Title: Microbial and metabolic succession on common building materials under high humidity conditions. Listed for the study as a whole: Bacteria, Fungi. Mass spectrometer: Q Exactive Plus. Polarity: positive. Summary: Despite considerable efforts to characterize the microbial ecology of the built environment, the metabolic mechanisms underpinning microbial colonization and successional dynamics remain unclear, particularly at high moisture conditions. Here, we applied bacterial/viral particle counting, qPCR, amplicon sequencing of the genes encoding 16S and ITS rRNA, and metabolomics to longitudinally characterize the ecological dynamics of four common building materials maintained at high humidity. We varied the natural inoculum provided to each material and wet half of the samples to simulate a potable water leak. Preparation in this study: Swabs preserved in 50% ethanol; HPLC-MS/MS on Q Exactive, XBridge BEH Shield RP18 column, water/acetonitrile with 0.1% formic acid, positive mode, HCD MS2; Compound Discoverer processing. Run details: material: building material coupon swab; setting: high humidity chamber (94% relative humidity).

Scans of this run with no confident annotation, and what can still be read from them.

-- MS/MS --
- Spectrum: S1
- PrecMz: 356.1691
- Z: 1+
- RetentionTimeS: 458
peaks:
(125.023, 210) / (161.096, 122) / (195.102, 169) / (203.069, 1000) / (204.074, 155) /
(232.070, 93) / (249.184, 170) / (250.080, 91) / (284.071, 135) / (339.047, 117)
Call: Tentative composition C17H26NO7+. Another ion of the same compound would help confirm this. Some main peaks are unassigned, so the spectrum may be mixed.

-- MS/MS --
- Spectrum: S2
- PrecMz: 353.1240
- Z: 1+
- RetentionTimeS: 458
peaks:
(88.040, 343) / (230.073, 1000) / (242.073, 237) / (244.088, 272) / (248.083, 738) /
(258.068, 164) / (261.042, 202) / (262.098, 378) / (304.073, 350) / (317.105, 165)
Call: Tentative composition C17H22ClN2O4+.
Assigned peaks: 88.040 C3H6NO2+ | 230.073 C14H13ClN+ | 242.073 C15H13ClN+ | 244.088 C15H15ClN+ | 248.083 C14H15ClNO+ | 258.068 C15H13ClNO+ (C2H9NO3 lost) | 262.098 C15H17ClNO+ (C2H5NO3 lost) | 304.073 C16H15ClNO3+ (CH7NO lost) | 317.105 C17H18ClN2O2+ (2 H2O lost)

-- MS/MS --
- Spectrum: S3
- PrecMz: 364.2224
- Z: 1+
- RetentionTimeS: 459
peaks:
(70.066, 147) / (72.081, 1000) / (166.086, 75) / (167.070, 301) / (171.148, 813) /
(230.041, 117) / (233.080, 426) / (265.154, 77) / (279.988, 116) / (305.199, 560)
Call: Likely formula C19H29N3O4 ([M+H]+, ion C19H30N3O4+).
Assigned peaks: 70.066 C4H8N+ | 72.081 C4H10N+ | 166.086 C9H12NO2+ | 167.070 C9H11O3+ | 171.148 C9H19N2O+ | 233.080 C13H13O4+ | 265.154 C14H21N2O3+ (C5H9NO lost) | 305.199 C18H27NO3+•
Ranked candidates for C19H29N3O4 [M+H]+: Val-Val-Phe, CC(C)C(N)C(=O)NC(C(=O)NC(Cc1ccccc1)C(=O)O)C(C)C (0.44) | CCCC(N)C(=O)NC(C(=O)NC(Cc1ccccc1)C(=O)O)C(C)C (in silico) (0.04) | something else (0.52)

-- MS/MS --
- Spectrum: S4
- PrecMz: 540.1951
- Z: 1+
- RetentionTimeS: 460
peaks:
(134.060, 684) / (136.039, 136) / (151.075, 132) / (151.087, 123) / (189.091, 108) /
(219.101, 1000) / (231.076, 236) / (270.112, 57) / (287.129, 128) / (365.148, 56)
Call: Small ions: 151.087 C8H11N2O+. Candidate ion formulas, none certain: C27H30N3O9+, score 0.16.

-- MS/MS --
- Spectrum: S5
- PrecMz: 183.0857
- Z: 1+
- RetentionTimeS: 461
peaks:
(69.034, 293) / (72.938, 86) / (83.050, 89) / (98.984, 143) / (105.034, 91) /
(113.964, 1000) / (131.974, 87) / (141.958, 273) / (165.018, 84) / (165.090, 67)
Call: Ion formula C6H15O6+; adduct and structure open. Some main peaks are unassigned, so the spectrum may be mixed.

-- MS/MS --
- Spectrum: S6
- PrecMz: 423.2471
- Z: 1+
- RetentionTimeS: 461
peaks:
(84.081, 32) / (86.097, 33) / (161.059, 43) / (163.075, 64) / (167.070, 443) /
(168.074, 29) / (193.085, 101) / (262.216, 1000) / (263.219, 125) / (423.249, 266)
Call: Candidate ion formulas, none certain: C22H35N2O6+, score 0.50. Assuming C22H35N2O6+: main product ions: 262.216 C17H28NO+, 193.085 C11H13O3+, 167.070 C9H11O3+, 163.075 C10H11O2+, 161.059 C10H9O2+.

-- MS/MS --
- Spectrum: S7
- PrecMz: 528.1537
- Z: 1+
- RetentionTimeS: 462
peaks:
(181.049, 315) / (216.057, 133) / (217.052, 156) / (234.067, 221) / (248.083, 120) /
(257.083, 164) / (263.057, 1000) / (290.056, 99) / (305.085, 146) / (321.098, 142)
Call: Candidate ion formulas, none certain: C27H25F3N3O3S+, score 0.42.

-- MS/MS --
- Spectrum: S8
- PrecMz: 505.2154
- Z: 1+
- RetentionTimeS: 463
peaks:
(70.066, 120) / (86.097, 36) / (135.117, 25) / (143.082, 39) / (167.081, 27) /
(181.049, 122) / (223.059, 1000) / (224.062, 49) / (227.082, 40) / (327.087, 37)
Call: Small ions: 70.066 C4H8N+. Candidate ion formulas, none certain: C25H33N2O9+, score 0.18.

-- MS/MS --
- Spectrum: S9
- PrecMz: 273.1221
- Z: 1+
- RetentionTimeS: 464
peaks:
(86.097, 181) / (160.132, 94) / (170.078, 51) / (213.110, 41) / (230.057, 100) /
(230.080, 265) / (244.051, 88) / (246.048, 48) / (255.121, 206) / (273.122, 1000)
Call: Ion formula C15H17N2O3+; adduct and structure open. A better scan would help confirm this.

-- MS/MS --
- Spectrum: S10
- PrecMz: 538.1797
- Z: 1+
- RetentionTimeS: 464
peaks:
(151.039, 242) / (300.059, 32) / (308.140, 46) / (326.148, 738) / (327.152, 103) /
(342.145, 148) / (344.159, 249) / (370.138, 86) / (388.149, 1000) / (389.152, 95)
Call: Candidate ion formulas, none certain: C27H28N3O9+, score 0.14.

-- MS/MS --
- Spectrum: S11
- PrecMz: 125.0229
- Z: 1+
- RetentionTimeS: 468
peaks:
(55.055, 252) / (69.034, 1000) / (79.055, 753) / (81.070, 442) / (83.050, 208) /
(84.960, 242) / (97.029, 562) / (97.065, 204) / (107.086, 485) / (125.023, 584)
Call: Ion formula C6H5O3+; adduct and structure open. Possibly formed in the source.

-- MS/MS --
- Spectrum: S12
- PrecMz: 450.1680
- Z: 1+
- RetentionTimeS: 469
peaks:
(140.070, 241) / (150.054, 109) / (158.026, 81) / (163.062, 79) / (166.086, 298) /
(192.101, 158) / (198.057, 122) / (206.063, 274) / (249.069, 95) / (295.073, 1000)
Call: Candidate ion formulas, none certain: C21H28N3O6S+, score 0.63. If right, neutral C21H27N3O6S, [M+H]+. Assuming C21H28N3O6S+: fragment formulas: 295.073 C13H15N2O4S+, 249.069 C12H13N2O2S+, 206.063 C11H12NOS+, 198.057 C9H12NO2S+, 192.101 C11H14NO2+, 166.086 C9H12NO2+, 158.026 C6H8NO2S+, 150.054 C8H8NO2+, 140.070 C7H10NO2+.

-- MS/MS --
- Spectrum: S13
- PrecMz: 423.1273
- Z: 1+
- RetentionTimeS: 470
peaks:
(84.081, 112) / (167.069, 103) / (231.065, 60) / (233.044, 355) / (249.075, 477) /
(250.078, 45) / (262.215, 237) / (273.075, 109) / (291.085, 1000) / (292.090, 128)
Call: Precursor loses C5H8O4 to 291.085. Small ions: 84.081 C5H10N+.

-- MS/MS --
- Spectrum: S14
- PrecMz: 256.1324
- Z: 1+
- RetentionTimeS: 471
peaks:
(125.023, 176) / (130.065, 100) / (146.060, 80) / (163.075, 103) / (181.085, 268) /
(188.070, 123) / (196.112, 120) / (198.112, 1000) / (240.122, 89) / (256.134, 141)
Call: Tentative composition C16H18NO2+. Some main peaks are unassigned, so the spectrum may be mixed.

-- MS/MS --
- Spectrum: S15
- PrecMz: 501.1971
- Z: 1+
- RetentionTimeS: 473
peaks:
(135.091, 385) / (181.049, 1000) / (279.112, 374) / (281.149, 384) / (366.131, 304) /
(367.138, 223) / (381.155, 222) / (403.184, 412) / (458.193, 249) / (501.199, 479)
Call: Precursor loses HNCO to 458.193. Small ions: 135.091 C8H11N2+. Candidate ion formulas, none certain: C24H29N4O8+, score 0.28; C27H30N2NaO6+, score 0.08.

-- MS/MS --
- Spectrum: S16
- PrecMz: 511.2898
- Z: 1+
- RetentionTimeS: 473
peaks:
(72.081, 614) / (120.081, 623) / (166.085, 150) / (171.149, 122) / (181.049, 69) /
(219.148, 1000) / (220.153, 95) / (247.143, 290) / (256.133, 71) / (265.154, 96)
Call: [M+H]+ of C28H38N4O5; probably Bilaid A, CC(C)C(NC(=O)C(N)Cc1ccccc1)C(=O)NC(C(=O)NC(Cc1ccccc1)C(=O)O)C(C)C or a near isomer.
Assigned peaks: 72.081 C4H10N+ | 120.081 C8H10N+ | 166.085 C9H12NO2+ | 171.149 C9H19N2O+ | 181.049 C9H9O4+ | 219.148 C13H19N2O+ | 247.143 C14H19N2O2+ | 256.133 C16H18NO2+ | 265.154 C14H21N2O3+
Ranked candidates for C28H38N4O5 [M+H]+: Bilaid A, CC(C)C(NC(=O)C(N)Cc1ccccc1)C(=O)NC(C(=O)NC(Cc1ccccc1)C(=O)O)C(C)C (0.71) | something else (0.29)

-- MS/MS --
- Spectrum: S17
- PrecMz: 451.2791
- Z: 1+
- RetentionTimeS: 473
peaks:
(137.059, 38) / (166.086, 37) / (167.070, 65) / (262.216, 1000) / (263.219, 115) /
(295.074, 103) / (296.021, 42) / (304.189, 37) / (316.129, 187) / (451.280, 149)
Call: Candidate ion formulas, none certain: C24H39N2O6+, score 0.14.

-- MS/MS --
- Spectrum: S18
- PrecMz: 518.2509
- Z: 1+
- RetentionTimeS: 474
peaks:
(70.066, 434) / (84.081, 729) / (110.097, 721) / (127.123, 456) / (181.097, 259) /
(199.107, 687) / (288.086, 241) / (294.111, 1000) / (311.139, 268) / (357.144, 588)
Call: Small ions: 127.123 C7H15N2+, 110.097 C7H12N+, 84.081 C5H10N+, 70.066 C4H8N+. Possible markers: 84.081 (lysine or pipecolate immonium), 70.066 (proline immonium).

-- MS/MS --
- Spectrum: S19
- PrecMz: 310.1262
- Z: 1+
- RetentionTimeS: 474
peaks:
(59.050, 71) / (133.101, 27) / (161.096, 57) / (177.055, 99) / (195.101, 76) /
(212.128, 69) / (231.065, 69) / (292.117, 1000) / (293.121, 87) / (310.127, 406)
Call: Precursor loses H2O to 292.117. Candidate ion formulas, none certain: C15H20NO6+, score 0.90. If right, neutral C15H19NO6, [M+H]+. Assuming C15H20NO6+: fragment formulas: 292.117 C15H18NO5+, 231.065 C13H11O4+, 212.128 C11H18NO3+, 195.101 C11H15O3+, 177.055 C10H9O3+, 161.096 C11H13O+, 59.050 C3H7O+.

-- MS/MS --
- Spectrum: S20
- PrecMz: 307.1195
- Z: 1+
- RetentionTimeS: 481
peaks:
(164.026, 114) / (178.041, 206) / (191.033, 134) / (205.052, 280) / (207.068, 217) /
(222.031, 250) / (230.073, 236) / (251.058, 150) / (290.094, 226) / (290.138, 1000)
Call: Precursor loses NH3 to 290.094, C4H8 to 251.058.

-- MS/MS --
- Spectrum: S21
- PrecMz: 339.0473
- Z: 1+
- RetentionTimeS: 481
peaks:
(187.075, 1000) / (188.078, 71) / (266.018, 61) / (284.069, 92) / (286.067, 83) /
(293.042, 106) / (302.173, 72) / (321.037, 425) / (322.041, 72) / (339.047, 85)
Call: Precursor loses H2O to 321.037, CH2O2 to 293.042.

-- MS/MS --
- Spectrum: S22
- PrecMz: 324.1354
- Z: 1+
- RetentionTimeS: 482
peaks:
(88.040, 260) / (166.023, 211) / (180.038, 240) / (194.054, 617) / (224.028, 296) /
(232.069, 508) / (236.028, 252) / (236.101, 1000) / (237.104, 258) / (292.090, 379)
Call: Small ions: 88.040 C3H6NO2+.

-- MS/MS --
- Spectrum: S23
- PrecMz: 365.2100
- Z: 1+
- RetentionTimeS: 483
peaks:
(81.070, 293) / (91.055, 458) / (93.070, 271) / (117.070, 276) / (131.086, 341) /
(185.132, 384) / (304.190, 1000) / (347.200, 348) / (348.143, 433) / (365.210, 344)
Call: Tentative composition C24H29O3+.
Assigned peaks: 81.070 C6H9+ | 91.055 C7H7+ | 93.070 C7H9+ | 117.070 C9H9+ | 131.086 C10H11+ | 185.132 C14H17+ | 347.200 C24H27O2+ (H2O lost) | 365.210 C24H29O3+ precursor

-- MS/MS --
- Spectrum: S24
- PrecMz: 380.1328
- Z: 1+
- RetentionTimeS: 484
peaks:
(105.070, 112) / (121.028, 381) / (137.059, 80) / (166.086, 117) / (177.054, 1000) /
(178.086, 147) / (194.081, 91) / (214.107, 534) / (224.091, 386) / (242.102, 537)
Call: Tentative composition C18H22NO8+.
Assigned peaks: 105.070 C8H9+ | 121.028 C7H5O2+ | 137.059 C8H9O2+ | 166.086 C9H12NO2+ | 177.054 C10H9O3+ | 178.086 C10H12NO2+ | 194.081 C10H12NO3+ | 214.107 C10H16NO4+ | 224.091 C11H14NO4+ | 242.102 C11H16NO5+

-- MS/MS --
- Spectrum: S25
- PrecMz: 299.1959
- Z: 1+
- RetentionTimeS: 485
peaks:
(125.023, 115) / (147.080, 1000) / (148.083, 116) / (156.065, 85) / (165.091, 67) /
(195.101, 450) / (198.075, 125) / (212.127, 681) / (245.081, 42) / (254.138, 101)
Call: Tentative composition C15H27N2O4+.
Assigned peaks: 125.023 C6H5O3+ | 147.080 C10H11O+ | 156.065 C7H10NO3+ | 165.091 C10H13O2+ | 195.101 C11H15O3+ | 198.075 C9H12NO4+ | 212.127 C11H18NO3+ (C4H9NO lost) | 254.138 C13H20NO4+ (C2H7N lost)

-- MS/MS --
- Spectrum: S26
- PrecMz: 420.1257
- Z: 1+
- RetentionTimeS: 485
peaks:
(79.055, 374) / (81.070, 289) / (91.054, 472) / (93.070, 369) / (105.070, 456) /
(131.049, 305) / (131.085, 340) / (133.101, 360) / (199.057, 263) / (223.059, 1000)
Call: Likely formula C18H23NO9 ([M+Na]+, ion C18H23NNaO9+). Another ion of the same compound would help confirm this.
Assigned peaks: 79.055 C6H7+ | 81.070 C6H9+ | 91.054 C7H7+ | 93.070 C7H9+ | 105.070 C8H9+ | 131.049 C9H7O+ | 131.085 C10H11+ | 133.101 C10H13+ | 199.057 C7H12NaO5+ | 223.059 C11H11O5+

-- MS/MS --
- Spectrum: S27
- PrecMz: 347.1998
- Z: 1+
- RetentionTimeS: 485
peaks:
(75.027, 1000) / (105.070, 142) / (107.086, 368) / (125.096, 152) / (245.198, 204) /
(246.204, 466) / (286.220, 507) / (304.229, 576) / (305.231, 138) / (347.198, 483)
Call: Small ions: 125.096 C8H13O+, 107.086 C8H11+, 105.070 C8H9+.

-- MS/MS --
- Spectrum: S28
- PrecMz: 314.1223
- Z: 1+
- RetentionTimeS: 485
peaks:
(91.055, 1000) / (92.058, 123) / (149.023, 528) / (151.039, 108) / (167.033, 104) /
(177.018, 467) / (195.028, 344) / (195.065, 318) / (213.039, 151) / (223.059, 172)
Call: Tentative composition C14H20NO7+.
Assigned peaks: 91.055 C7H7+ | 149.023 C8H5O3+ | 151.039 C8H7O3+ | 167.033 C8H7O4+ | 195.028 C9H7O5+ | 195.065 C10H11O4+ | 213.039 C9H9O6+ | 223.059 C11H11O5+ (C3H9NO2 lost)

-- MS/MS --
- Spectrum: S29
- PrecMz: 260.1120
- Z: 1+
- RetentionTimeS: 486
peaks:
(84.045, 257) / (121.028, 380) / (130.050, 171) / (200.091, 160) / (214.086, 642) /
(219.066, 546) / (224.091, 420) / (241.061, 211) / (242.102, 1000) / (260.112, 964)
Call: Tentative composition C11H18NO6+.
Assigned peaks: 84.045 C4H6NO+ | 121.028 C7H5O2+ | 130.050 C5H8NO3+ | 200.091 C9H14NO4+ (C2H4O2 lost) | 224.091 C11H14NO4+ (2 H2O lost) | 242.102 C11H16NO5+ (H2O lost) | 260.112 C11H18NO6+ precursor

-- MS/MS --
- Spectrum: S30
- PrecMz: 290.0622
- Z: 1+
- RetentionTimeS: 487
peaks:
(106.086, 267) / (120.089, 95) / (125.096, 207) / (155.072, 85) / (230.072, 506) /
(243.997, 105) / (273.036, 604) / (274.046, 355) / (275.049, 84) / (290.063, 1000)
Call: Precursor loses NH3 to 273.036. Small ions: 106.086 C4H12NO2+.

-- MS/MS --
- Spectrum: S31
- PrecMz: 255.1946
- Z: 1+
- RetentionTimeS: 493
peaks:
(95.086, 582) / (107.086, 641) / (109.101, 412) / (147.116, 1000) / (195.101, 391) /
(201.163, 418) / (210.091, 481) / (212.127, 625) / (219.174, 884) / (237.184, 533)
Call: Ion formula C15H27O3+; adduct and structure open.
Assigned peaks: 95.086 C7H11+ | 107.086 C8H11+ | 109.101 C8H13+ | 201.163 C15H21+ (3 H2O lost) | 219.174 C15H23O+ (2 H2O lost) | 237.184 C15H25O2+ (H2O lost)

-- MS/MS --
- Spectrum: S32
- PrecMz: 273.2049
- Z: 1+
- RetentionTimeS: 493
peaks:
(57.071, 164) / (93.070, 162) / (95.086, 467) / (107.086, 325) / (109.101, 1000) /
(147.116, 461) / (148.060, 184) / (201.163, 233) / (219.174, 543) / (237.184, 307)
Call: Likely formula C15H28O4 ([M+H]+, ion C15H29O4+).
Assigned peaks: 57.071 C4H9+ | 93.070 C7H9+ | 95.086 C7H11+ | 107.086 C8H11+ | 109.101 C8H13+ | 147.116 C11H15+ | 201.163 C15H21+ (H8O4 lost) | 219.174 C15H23O+ (3 H2O lost) | 237.184 C15H25O2+ (2 H2O lost)

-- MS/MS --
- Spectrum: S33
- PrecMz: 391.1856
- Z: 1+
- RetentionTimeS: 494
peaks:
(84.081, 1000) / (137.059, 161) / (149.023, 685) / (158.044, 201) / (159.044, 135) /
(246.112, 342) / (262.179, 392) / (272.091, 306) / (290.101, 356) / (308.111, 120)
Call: Tentative composition C20H27N2O6+. Another ion of the same compound would help confirm this.
Assigned peaks: 84.081 C5H10N+ | 137.059 C8H9O2+ | 149.023 C8H5O3+ | 158.044 C6H8NO4+ | 159.044 C10H7O2+ | 246.112 C14H16NO3+ | 262.179 C16H24NO2+ | 272.091 C15H14NO4+ | 290.101 C15H16NO5+ | 308.111 C15H18NO6+ (C5H9N lost)

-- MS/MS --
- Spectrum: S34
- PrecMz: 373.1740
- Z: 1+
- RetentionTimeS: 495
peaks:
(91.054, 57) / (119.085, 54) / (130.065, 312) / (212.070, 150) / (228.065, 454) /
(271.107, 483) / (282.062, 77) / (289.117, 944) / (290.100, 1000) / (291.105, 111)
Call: Likely formula C20H24N2O5 ([M+H]+, ion C20H25N2O5+).
Assigned peaks: 91.054 C7H7+ | 119.085 C9H11+ | 130.065 C9H8N+ | 212.070 C13H10NO2+ | 228.065 C13H10NO3+ | 271.107 C15H15N2O3+ | 289.117 C15H17N2O4+ (C5H8O lost)
Ranked candidates for C20H24N2O5 [M+H]+: Penipyridone F, CC(C)CC(=O)NC(=O)c1cn(CCO)c(C(O)c2ccccc2)cc1=O (0.44) | CC(C)CC(=O)NCCn1cc(C(=O)O)c(=O)cc1C(O)c1ccccc1 (0.14) | CC(C)CC(=O)OC(c1ccccc1)c1cc(=O)c(C(N)=O)cn1CCO (0.11) | CC(C)CC(=O)NC(=O)c1c[nH]c(C=CCCC=CC=CC(=O)O)cc1=O (0.04) | something else (0.27)
